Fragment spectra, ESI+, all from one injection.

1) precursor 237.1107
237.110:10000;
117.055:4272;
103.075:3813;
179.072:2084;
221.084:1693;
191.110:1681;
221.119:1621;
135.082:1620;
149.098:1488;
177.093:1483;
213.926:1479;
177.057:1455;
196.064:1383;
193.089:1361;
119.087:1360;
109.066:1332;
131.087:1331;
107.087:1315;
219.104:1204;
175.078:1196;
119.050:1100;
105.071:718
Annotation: Tentative composition C11H18NaO4+. This spectrum alone may not be enough to confirm it. RT 2.0 min.

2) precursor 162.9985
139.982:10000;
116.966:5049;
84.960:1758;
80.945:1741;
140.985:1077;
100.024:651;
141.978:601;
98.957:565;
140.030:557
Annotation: Reads as inorganic or metal-containing ion. (p = 0.80). RT 1.9 min.

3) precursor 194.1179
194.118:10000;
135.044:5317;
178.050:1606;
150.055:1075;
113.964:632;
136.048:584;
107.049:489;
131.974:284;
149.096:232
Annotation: C11H16NO2+; most likely C11H15NO2 as [M+H]+. No structure assigned. (p = 0.72). RT 1.9 min.
Fragment ions: m/z 194.118 C11H16NO2+ (precursor); m/z 150.055 C8H8NO2+ (loss of C3H8); m/z 149.096 C10H13O+ (loss of CH3NO); m/z 135.044 C8H7O2+ (loss of C3H9N); m/z 107.049 C7H7O+ (loss of C4H9NO)

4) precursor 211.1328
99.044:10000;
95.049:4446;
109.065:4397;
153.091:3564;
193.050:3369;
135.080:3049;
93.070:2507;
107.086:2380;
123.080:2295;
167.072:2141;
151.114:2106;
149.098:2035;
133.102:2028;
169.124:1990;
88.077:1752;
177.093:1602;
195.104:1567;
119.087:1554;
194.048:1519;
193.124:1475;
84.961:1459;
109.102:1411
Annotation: C12H19O3+; most likely C12H18O3 as [M+H]+. No structure assigned. A better scan would help confirm this. (p = 0.84). RT 1.9 min.
Candidates for C12H18O3 [M+H]+, with the chance of each: Jasmonic acid, CCC=CCC1C(=O)CCC1CC(=O)O: 4%; 1-cyclohexylhexane-1,2,5-trione, CC(=O)CCC(=O)C(=O)C1CCCCC1: 3%; something else: 93%
Fragment ions: m/z 153.091 C9H13O2+ (loss of C3H6O); m/z 135.080 C9H11O+ (loss of C3H8O2); m/z 123.080 C8H11O+ (loss of C4H8O2); m/z 109.065 C7H9O+ (loss of C5H10O2); m/z 107.086 C8H11+ (loss of C4H8O3); m/z 99.044 C5H7O2+ (loss of C7H12O); m/z 95.049 C6H7O+ (loss of C6H12O2); m/z 93.070 C7H9+ (loss of C5H10O3)

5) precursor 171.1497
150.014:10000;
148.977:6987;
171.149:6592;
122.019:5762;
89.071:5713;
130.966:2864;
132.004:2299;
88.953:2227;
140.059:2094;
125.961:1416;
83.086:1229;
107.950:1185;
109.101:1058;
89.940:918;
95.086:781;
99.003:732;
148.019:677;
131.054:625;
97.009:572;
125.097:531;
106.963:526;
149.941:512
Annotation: Tentative composition C9H19N2O+. Possibly formed in the source. Much of the strong signal is not assigned to this ion. RT 2.0 min.

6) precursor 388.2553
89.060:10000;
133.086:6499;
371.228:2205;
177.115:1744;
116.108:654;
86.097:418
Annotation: [M+NH4]+ of C16H34O9, probably Octaethylene glycol, OCCOCCOCCOCCOCCOCCOCCOCCO. Likely class: Organooxygen compounds. (p = 0.89). RT 1.9 min.
Candidates for C16H34O9 [M+NH4]+, with the chance of each: Octaethylene glycol, OCCOCCOCCOCCOCCOCCOCCOCCO: 89%; something else: 11%
Fragment ions: m/z 371.228 C16H35O9+ (loss of NH3); m/z 177.115 C11H15NO+•; m/z 133.086 C6H13O3+; m/z 89.060 C4H9O2+

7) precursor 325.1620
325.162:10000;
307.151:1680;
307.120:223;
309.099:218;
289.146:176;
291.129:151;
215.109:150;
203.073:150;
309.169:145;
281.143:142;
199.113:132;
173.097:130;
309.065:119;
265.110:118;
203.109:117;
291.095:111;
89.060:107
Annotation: Tentative composition C15H26NaO6+. (p = 0.73). RT 1.9 min.
Fragment ions: m/z 325.162 C15H26NaO6+ (precursor); m/z 307.151 C15H24NaO5+ (loss of H2O); m/z 173.097 C12H13O+ (loss of C3H13NaO5); m/z 89.060 C4H9O2+

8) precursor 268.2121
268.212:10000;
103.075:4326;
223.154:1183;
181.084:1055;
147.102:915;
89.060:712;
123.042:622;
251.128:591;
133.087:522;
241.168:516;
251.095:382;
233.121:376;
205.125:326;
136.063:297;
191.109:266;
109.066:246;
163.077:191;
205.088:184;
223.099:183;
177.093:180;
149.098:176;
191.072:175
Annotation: C12H30NO5+; most likely C12H26O5 as [M+NH4]+. No structure assigned. Likely class: Organooxygen compounds. (p = 0.76). RT 1.9 min.
Candidates for C12H26O5 [M+NH4]+, with the chance of each: 1-[2-[2-[2-(2-methoxyethoxy)ethoxy]ethoxy]ethoxy]propane, CCCOCCOCCOCCOCCOC: 15%; something else: 85%
Fragment ions: m/z 268.212 C12H30NO5+ (precursor); m/z 223.154 C10H23O5+ (loss of C2H7N); m/z 147.102 C7H15O3+ (loss of C5H15NO2); m/z 109.066 C7H9O+ (loss of C5H21NO4); m/z 103.075 C5H11O2+ (loss of C7H19NO3); m/z 89.060 C4H9O2+ (loss of C8H21NO3)

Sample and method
Sample origin: Zea mays with Bacillus subtilis
Instrument: Q-Exactive
Preparation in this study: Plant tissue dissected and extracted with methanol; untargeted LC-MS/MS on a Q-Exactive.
Treatment: Bacillus subtilis inoculation
Material: corn plant tissue
Extract: methanol
Title: Corn-Bacillus Interaction V
Keywords: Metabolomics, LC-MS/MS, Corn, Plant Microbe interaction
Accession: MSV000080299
